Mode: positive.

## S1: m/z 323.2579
133.0656	1
180.9790	1
235.1689	46	C15H23O2+ (C5H12O lost)
280.8857	11
282.9605	2
298.8965	5
305.2472	100	C20H33O2+ (H2O lost)
-> Ion formula probably C20H35O3+. Elutes at 11.7 min.

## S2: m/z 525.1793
141.0697	5	C11H9+
147.1168	19	C11H15+
151.0157	2
159.0802	4	C11H11O+
161.1317	2
163.0153	5	C5H8O4P+
169.0761	3
175.0153	3
189.1630	1
227.0460	7	C10H12O4P+
239.0465	11	C11H12O4P+
257.0581	2
295.1042	2
337.0236	100	C11H15O8P2+ (C14H20 lost)
413.0547	52	C17H19O8P2+ (C8H16 lost)
424.9615	1
469.1167	58	C21H27O8P2+ (C4H8 lost)
525.1786	18	C25H35O8P2+ precursor
-> Ion formula probably C25H35O8P2+. Elutes at 11.7 min.
Ranked candidates for C25H34O8P2 [M+H]+: CC(C)(C)c1ccc(OP2(=O)OCC3(COP(=O)(Oc4ccccc4)OC3)CO2)c(C(C)(C)C)c1 (in silico), p=0.13; none of these, p=0.87

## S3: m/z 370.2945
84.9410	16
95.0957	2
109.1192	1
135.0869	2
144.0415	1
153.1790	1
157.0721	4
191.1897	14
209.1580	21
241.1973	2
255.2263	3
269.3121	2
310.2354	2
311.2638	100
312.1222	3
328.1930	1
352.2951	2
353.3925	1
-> Ion formula probably C21H40NO4+. This scan alone may not settle the call. Much of the strong signal is not assigned to this ion. Elutes at 11.8 min.

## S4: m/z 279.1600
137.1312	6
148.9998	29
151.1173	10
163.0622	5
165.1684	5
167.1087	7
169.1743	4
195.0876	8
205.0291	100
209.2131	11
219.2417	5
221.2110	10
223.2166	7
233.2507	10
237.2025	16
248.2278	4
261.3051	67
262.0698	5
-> Ion formula C16H23O4+; adduct and structure open. This scan alone may not settle the call. Much of the strong signal is not assigned to this ion. Elutes at 12.0 min.

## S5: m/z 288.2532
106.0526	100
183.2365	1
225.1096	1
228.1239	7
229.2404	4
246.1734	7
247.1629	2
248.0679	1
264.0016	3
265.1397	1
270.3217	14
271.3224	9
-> Ion formula probably C16H34NO3+. This scan alone may not settle the call. Much of the strong signal is not assigned to this ion. Elutes at 12.3 min.

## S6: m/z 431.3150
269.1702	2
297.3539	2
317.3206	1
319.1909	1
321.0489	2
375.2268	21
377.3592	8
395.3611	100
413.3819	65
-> Ion formula C27H43O4+; adduct and structure open. This scan alone may not settle the call. Much of the strong signal is not assigned to this ion. Elutes at 12.3 min.

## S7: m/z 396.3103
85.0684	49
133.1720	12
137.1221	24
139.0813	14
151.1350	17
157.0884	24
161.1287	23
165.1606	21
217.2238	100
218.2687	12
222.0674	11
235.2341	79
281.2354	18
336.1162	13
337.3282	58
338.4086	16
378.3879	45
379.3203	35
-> Ion formula probably C23H42NO4+. Much of the strong signal is not assigned to this ion. Elutes at 12.4 min.

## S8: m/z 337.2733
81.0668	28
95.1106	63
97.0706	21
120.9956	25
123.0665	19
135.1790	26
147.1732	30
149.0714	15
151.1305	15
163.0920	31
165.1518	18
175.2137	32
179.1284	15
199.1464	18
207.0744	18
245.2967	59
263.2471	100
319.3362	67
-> Ion formula C21H37O3+; adduct and structure open. This scan alone may not settle the call. Much of the strong signal is not assigned to this ion. Elutes at 12.9 min.

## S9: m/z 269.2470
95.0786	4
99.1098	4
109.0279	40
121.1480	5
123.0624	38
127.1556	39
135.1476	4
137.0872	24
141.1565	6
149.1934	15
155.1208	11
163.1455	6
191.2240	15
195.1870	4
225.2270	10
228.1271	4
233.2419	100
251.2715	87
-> Ion formula C17H33O2+; adduct and structure open. This scan alone may not settle the call. Much of the strong signal is not assigned to this ion. Elutes at 12.9 min.

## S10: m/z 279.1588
81.1066	2
95.1080	2
121.1371	3
123.0347	2
137.1405	3
149.0249	25
159.1715	2
161.1824	3
163.2053	5
167.0867	8
203.2484	2
205.0848	100	C12H13O3+ (C4H10O lost)
219.1910	4
223.2393	3
233.2208	3
237.2288	3
243.2838	8
261.2074	33
-> Ion C16H23O4+, likely [M+H]+ of C16H22O4; structure open. Class: Benzene and substituted derivatives. Elutes at 13.0 min.
Ranked candidates for C16H22O4 [M+H]+: Dibutyl phthalate, CCCCOC(=O)c1ccccc1C(=O)OCCCC, p=0.33; Butyl isobutyl phthalate, CCCCOC(=O)c1ccccc1C(=O)OCC(C)C, p=0.04; none of these, p=0.63

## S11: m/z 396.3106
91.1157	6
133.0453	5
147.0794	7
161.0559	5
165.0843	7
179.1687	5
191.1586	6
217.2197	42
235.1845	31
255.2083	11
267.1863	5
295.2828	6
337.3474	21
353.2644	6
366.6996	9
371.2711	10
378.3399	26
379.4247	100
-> Ion formula probably C23H42NO4+. This scan alone may not settle the call. Much of the strong signal is not assigned to this ion. Elutes at 13.5 min.

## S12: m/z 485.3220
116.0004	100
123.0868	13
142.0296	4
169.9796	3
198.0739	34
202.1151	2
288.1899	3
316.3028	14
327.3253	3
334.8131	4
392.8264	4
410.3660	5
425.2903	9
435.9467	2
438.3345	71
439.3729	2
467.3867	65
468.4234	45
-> Ion formula probably C25H45N2O7+. This scan alone may not settle the call. Much of the strong signal is not assigned to this ion. Elutes at 13.6 min.

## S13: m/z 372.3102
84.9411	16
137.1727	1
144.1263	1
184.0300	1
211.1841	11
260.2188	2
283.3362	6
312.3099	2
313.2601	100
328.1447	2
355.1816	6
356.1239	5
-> Ion formula probably C21H42NO4+. Elutes at 13.9 min.

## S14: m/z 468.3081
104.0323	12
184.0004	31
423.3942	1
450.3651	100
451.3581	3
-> Ion formula C22H47NO7P+; adduct and structure open. This scan alone may not settle the call. Much of the strong signal is not assigned to this ion. Elutes at 14.1 min.

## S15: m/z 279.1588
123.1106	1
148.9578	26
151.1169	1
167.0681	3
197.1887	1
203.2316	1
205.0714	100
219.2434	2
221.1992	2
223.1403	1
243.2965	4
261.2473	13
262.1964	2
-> Ion formula C16H23O4+; adduct and structure open. This scan alone may not settle the call. Much of the strong signal is not assigned to this ion. Elutes at 14.1 min.

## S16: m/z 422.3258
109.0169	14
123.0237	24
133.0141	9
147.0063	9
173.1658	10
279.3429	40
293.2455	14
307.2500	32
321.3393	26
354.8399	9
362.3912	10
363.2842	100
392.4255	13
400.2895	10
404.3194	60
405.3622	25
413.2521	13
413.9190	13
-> Ion formula C25H44NO4+; adduct and structure open. This scan alone may not settle the call. Elutes at 14.3 min.

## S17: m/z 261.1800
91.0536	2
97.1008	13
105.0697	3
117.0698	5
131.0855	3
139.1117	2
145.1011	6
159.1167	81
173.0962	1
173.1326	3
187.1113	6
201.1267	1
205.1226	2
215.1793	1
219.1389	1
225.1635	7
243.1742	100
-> Fragments with one fitting formula: 97.1008 C7H13+. Elutes at 14.3 min.

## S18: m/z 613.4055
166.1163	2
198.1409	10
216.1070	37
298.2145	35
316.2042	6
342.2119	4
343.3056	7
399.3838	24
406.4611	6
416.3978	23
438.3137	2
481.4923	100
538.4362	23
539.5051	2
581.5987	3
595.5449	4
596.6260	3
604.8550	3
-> Ion formula probably C32H57N2O9+. This scan alone may not settle the call. Much of the strong signal is not assigned to this ion. Elutes at 14.4 min.

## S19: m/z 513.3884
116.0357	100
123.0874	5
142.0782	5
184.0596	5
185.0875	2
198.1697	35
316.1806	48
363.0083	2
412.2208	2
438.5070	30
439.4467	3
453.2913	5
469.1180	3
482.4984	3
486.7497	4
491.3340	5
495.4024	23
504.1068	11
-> Ion formula C28H53N2O6+; adduct and structure open. This scan alone may not settle the call. Much of the strong signal is not assigned to this ion. Elutes at 14.7 min.

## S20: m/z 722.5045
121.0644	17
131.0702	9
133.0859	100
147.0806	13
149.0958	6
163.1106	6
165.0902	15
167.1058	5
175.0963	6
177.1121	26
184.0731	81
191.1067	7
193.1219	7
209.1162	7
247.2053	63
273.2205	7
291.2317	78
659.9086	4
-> Fragments with one fitting formula: 133.0859 C6H13O3+, 131.0702 C6H11O3+. Possible markers: 133.0859 (polyethylene glycol unit). Elutes at 15.0 min.

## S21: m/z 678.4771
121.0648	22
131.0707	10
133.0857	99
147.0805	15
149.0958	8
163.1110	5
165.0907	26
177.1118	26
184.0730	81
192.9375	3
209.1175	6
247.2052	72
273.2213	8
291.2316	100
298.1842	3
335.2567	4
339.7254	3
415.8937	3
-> Fragments with one fitting formula: 131.0707 C6H11O3+, 121.0648 C8H9O+. Elutes at 15.2 min.

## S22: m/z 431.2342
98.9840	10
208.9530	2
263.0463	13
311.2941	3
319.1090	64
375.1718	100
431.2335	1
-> Neutral losses: C4H8 to 375.1718. Ranked ion formulas (unconfirmed): C25H36O4P+, score 0.14. Elutes at 15.3 min.

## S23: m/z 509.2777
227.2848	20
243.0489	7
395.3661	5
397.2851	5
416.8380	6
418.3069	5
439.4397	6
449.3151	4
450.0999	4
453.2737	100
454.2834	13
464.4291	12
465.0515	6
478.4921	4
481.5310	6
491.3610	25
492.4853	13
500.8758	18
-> Ion formula probably C29H43NaO4P+. This ion alone may not settle the call. Much of the strong signal is not assigned to this ion. Elutes at 15.4 min.

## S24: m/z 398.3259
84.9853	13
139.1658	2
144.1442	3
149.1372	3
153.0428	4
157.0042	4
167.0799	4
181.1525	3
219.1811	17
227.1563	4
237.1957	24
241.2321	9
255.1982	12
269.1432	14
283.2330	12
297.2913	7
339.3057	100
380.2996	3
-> Ion formula probably C23H44NO4+. This scan alone may not settle the call. Much of the strong signal is not assigned to this ion. Elutes at 15.4 min.

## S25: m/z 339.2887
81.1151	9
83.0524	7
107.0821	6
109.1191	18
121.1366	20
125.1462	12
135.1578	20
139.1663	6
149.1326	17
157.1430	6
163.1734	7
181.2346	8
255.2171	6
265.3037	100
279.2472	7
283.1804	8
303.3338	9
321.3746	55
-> Ion formula C21H39O3+; adduct and structure open. This scan alone may not settle the call. Much of the strong signal is not assigned to this ion. Elutes at 15.8 min.

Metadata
Species: Papio anubis
Mass spectrometer: LTQ Orbitrap Velos (Thermo Scientific)
Preparation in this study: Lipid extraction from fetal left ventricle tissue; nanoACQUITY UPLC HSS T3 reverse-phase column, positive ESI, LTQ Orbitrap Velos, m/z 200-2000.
Run details: material: fetal cardiac tissue
Project: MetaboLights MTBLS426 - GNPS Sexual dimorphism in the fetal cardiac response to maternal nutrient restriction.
